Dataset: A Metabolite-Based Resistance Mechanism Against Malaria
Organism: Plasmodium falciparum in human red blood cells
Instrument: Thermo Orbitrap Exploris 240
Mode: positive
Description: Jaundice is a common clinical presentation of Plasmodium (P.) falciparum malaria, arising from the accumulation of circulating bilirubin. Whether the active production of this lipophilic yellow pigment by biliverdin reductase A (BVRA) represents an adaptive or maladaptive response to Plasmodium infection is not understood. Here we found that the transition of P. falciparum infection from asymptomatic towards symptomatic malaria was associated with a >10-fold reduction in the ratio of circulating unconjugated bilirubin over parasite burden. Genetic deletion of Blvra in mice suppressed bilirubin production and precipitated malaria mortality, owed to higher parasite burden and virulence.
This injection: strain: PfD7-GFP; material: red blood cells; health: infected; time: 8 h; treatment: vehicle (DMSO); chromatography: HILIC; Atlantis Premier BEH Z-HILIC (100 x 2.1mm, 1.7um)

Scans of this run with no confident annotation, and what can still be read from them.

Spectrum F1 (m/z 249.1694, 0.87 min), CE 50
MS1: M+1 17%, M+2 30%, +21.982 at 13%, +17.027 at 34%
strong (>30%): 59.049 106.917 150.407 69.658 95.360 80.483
Best ion formula, uncertain: C12H25O5+. This scan alone may not settle the call. Some main peaks are unassigned, so the spectrum may be mixed.

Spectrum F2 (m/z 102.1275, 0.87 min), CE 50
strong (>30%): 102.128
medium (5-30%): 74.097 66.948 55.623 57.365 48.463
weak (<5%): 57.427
The ion is C6H16N+. This scan alone may not settle the call.

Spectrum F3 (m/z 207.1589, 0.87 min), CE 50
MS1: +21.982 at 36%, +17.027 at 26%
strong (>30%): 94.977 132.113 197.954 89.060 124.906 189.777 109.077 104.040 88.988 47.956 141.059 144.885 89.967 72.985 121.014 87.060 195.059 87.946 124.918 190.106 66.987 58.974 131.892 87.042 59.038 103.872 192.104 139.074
The ion is C10H23O4+. This scan alone may not settle the call. Some main peaks are unassigned, so the spectrum may be mixed.

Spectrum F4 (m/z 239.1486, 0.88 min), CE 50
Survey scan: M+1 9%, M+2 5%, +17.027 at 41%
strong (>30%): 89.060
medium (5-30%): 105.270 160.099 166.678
The ion is C10H23O6+. This scan alone may not settle the call.
Peak formulas, by exact mass: 89.060: C4H9O2+
Possible structures for C10H22O6 [M+H]+ (probability): 0.47 pentaethylene glycol, OCCOCCOCCOCCOCCO | 0.53 not listed

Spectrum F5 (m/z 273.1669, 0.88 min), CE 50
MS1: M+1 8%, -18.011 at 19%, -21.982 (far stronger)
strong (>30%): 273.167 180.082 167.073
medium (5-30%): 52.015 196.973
The ion is C12H26NaO5+. This ion alone may not settle the call.

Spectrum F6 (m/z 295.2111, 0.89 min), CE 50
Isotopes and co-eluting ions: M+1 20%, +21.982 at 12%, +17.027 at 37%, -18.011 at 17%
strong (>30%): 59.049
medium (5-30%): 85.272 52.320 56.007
Best ion formula, uncertain: C14H31O6+. This scan alone may not settle the call.
Peak formulas, by exact mass: 59.049: C3H7O+

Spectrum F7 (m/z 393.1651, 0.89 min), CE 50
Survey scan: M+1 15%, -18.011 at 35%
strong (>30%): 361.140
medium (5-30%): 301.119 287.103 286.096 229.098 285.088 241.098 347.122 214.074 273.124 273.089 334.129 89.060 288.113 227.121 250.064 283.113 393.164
Best ion formula, uncertain: C19H25N2O7+.
Peak formulas, by exact mass: 393.164: precursor | 361.140: C18H21N2O6+ (loss of CH4O) | 334.129: C17H20NO6+ (loss of C2H5NO) | 301.119: C16H17N2O4+ (loss of C3H8O3) | 287.103: C15H15N2O4+ | 273.124: C15H17N2O3+ | 241.098: C14H13N2O2+ | 229.098: C13H13N2O2+ | 214.074: C12H10N2O2+• | 89.060: C4H9O2+

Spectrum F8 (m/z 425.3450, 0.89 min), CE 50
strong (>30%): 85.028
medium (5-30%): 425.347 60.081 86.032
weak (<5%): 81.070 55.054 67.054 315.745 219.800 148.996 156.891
The ion is C25H46NO4+. Likely class: Fatty Acyls. What was isolated is the M+1 isotope of that ion.

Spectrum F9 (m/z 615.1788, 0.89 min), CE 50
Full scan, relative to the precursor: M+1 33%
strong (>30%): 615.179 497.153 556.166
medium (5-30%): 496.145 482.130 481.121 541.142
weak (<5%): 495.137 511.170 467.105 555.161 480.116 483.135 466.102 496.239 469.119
Candidate ion formulas, none certain: C27H32N2NaO13+ (score 0.47, explains 98%); C33H31N2O8S+ (score 0.39, explains 92%). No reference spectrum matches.

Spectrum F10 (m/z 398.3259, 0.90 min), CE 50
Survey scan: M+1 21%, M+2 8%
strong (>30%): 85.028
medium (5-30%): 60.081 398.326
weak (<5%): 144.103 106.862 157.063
Likely formula C23H44NO4 ([M]+, ion C23H44NO4+). Likely class: Fatty Acyls.
Peak formulas, by exact mass: 398.326: precursor | 85.028: C4H5O2+ | 60.081: C3H10N+

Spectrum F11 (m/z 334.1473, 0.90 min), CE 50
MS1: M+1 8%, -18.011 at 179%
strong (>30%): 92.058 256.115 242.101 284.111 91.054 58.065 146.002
Best ion formula, uncertain: C17H21N2O5+. What was isolated is the M+1 isotope of that ion.

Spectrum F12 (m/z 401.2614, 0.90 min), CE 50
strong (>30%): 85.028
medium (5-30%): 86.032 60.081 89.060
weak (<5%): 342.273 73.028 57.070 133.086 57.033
Likely multiply charged ion. This ion alone may not settle the call. The spectrum may be mixed.

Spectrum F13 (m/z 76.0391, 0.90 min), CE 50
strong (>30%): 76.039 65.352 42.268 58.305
Best ion formula, uncertain: C2H6NO2+. This scan alone may not settle the call.

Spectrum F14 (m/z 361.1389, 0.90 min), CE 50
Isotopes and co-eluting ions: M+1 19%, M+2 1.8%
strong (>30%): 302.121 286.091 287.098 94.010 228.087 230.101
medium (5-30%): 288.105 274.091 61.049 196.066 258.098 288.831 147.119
The ion is C18H21N2O6+. This scan alone may not settle the call. Some main peaks are unassigned, so the spectrum may be mixed.

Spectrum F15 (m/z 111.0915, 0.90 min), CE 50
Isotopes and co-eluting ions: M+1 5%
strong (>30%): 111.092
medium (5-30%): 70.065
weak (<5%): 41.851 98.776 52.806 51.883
The ion is C6H11N2+. This scan alone may not settle the call.
Peak formulas, by exact mass: 111.092: precursor | 70.065: C4H8N+ (loss of C2H3N)

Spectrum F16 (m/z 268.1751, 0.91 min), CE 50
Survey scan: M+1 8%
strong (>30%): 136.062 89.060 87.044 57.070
Likely formula C11H22O6 ([M+NH4]+, ion C11H26NO6+). This scan alone may not settle the call.
Peak formulas, by exact mass: 89.060: C4H9O2+ | 87.044: C4H7O2+ | 57.070: C4H9+
Possible structures for C11H22O6 [M+NH4]+ (probability): 0.29 COCCOCCOCCOCCOCC=O | 0.06 methyl 3-[2-[2-(2-methoxyethoxy)ethoxy]ethoxy]propanoate, COCCOCCOCCOCCC(=O)OC | 0.65 not listed

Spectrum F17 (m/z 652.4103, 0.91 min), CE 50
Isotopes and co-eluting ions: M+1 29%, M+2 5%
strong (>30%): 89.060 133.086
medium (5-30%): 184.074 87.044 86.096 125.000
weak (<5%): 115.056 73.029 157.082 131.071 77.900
[M+NH4]+ of C28H58O15, probably HO-PEG14-OH, OCCOCCOCCOCCOCCOCCOCCOCCOCCOCCOCCOCCOCCOCCO. Likely class: Organooxygen compounds.
Peak formulas, by exact mass: 184.074: C9H12O4+• | 133.086: C6H13O3+ | 89.060: C4H9O2+ | 87.044: C4H7O2+
Possible structures for C28H58O15 [M+NH4]+ (probability): 0.82 HO-PEG14-OH, OCCOCCOCCOCCOCCOCCOCCOCCOCCOCCOCCOCCOCCOCCO | 0.18 not listed

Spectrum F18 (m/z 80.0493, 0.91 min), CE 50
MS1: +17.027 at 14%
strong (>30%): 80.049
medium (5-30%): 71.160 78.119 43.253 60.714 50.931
The ion is C5H6N+. Possibly formed in the source.

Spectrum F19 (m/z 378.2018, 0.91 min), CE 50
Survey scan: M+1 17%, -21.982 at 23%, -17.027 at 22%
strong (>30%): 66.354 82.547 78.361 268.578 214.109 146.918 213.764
Best ion formula, uncertain: C19H28N3O5+. This ion alone may not settle the call. Some main peaks are unassigned, so the spectrum may be mixed.
